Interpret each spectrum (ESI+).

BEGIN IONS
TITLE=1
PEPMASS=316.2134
216.1245 999 C10H18NO4+ (loss of C6H12O)
159.0658 596 C7H11O4+ (loss of C9H19NO)
316.2130 318 precursor
176.0928 242 C7H14NO4+ (loss of C9H16O)
115.0412 238
85.0668 204
149.0602 196 C9H9O2+ (loss of C7H21NO3)
102.0921 159 C5H12NO+
105.0332 128 C7H5O+
217.1301 120
99.0441 79 C5H7O2+
144.0672 70 C6H10NO3+ (loss of C10H20O2)
130.0663 69 C9H8N+ (loss of C7H22O5)
187.0905 47
118.0661 45 C8H8N+ (loss of C8H22O5)
END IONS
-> [M+H]+ of C16H29NO5; best candidate, uncertain: COC(=O)CCC(=O)OCCN1C(C)(C)CC(O)CC1(C)C. Estimated probability 0.52. RT = 1.6 min.
Structure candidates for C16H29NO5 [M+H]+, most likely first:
COC(=O)CCC(=O)OCCN1C(C)(C)CC(O)CC1(C)C (0.52)
C=C(CC(=O)OC)OOCCN1C(C)(C)CC(O)CC1(C)C (0.06)
COC(=O)CCC(=O)OCCN1C(C)(C)CCC(O)C1(C)C (0.03)
none of these (0.39)

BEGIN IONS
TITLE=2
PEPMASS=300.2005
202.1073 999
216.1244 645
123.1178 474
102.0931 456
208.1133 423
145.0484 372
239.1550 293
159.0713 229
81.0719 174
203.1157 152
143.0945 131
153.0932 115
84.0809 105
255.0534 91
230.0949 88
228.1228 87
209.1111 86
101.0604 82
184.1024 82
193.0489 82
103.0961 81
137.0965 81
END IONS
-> Reads as magnesium adduct ion (MgC12H31NO4Na+). Estimated probability 0.56. RT = 2.7 min

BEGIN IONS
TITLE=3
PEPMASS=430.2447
216.1242 999 C10H18NO4+
159.0665 293 C7H11O4+ (*CCOC(=O)CCC(=O)OC)
217.1270 141
123.1178 134 C9H15+
430.2462 120 precursor
115.0391 104 C5H7O3+ (*C(=O)CCC(=O)OC)
102.0925 73 C5H12NO+
99.0454 56 C5H7O2+
242.1405 54 C12H20NO4+ (loss of C9H16O4)
81.0721 43
176.0900 26
84.0817 23
END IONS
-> Likely COC(=O)CCC(=O)OCCN1C(C)(C)CC(OC(=O)CCC(=O)OC)CC1(C)C (C21H35NO8, [M+H]+). Estimated probability 0.78. RT = 2.9 min.
Structure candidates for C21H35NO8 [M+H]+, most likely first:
COC(=O)CCC(=O)OCCN1C(C)(C)CC(OC(=O)CCC(=O)OC)CC1(C)C (0.78)
none of these (0.22)

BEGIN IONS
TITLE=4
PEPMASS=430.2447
216.1249 999 C10H18NO4+
159.0672 347 C7H11O4+ (*CCOC(=O)CCC(=O)OC)
115.0401 156 C5H7O3+ (*C(=O)CCC(=O)OC)
123.1176 147 C9H15+
217.1285 103
430.2477 72 precursor
242.1407 69 C12H20NO4+ (loss of C9H16O4)
102.0922 67 C5H12NO+
99.0465 51
176.0935 41 C7H14NO4+
84.0829 38
81.0726 38
160.0702 34
298.2042 26
243.1424 25
END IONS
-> Likely COC(=O)CCC(=O)OCCN1C(C)(C)CC(OC(=O)CCC(=O)OC)CC1(C)C (C21H35NO8, [M+H]+). Estimated probability 0.78. RT = 2.9 min.
Structure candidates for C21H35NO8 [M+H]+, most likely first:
COC(=O)CCC(=O)OCCN1C(C)(C)CC(OC(=O)CCC(=O)OC)CC1(C)C (0.78)
none of these (0.22)

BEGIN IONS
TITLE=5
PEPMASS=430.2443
216.1239 999 C10H18NO4+
159.0663 343 C7H11O4+ (*CCOC(=O)CCC(=O)OC)
123.1175 154 C9H15+
430.2440 123 precursor
217.1276 114
115.0402 86 C5H7O3+ (*C(=O)CCC(=O)OC)
242.1405 60 C12H20NO4+ (loss of C9H16O4)
102.0926 45 C5H12NO+
176.0941 36
81.0708 32
84.0825 30
99.0452 24
END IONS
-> Likely COC(=O)CCC(=O)OCCN1C(C)(C)CC(OC(=O)CCC(=O)OC)CC1(C)C (C21H35NO8, [M+H]+). Estimated probability 0.78. RT = 2.9 min.
Structure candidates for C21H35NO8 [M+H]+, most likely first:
COC(=O)CCC(=O)OCCN1C(C)(C)CC(OC(=O)CCC(=O)OC)CC1(C)C (0.78)
none of these (0.22)

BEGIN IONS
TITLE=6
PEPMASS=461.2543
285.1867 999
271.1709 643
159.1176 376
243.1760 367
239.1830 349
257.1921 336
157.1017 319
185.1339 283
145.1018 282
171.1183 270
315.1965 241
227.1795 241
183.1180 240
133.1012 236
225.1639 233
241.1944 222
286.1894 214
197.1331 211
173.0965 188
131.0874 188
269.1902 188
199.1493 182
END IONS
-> Losses from the precursor: C6H10O4 to 315.1965. Small ions: 171.1183 C13H15+, 159.1176 C12H15+, 145.1018 C11H13+, 131.0874 C10H11+. No formula scored well. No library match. RT = 3.4 min

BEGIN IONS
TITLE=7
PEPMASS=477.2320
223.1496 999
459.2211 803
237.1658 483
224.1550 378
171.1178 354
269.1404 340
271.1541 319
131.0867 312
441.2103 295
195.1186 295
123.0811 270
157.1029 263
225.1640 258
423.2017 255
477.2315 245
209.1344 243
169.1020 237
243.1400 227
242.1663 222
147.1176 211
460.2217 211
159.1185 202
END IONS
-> Losses from the precursor: H2O to 459.2211, 2 H2O to 441.2103, 3 H2O to 423.2017. Small ions: 171.1178 C13H15+, 159.1185 C12H15+, 157.1029 C12H13+, 147.1176 C11H15+, 131.0867 C10H11+. Formula candidates: C20H38NaO11+ (91% of fragment height). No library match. RT = 3.4 min

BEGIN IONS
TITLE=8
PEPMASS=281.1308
134.0988 999
120.0452 601 C7H6NO+ (loss of C10H11NO)
148.0417 388 C8H6NO2+ (loss of C9H11N)
281.1292 381 precursor
146.0253 370
222.0941 193 C15H12NO+ (loss of C2H5NO)
123.0819 150 C8H11O+ (loss of C9H6N2O)
131.0502 138 C9H7O+ (loss of C8H10N2O)
160.0751 132
132.0446 125 C8H6NO+ (loss of C9H11NO)
91.0545 124 C7H7+ (loss of C10H10N2O2)
103.0573 121
135.0988 116
110.0707 113
119.0751 113 C8H9N+•
223.0971 109
105.0694 106 C8H9+ (loss of C9H8N2O2)
179.1108 102
92.0523 96
189.0700 84 C15H9+ (loss of C2H8N2O2)
185.0945 81
90.0346 78 C6H4N+ (loss of C11H13NO2)
END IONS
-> Ion formula C17H17N2O2+; adduct and structure open. Estimated probability 0.96. RT = 3.7 min

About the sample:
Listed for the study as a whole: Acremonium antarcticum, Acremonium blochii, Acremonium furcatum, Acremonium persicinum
MS platform: impact HD
Preparation in this study: Fungi grown on Cheerios-based medium, extracted, analysed by LC-MS/MS on a Bruker impact HD QTOF.
This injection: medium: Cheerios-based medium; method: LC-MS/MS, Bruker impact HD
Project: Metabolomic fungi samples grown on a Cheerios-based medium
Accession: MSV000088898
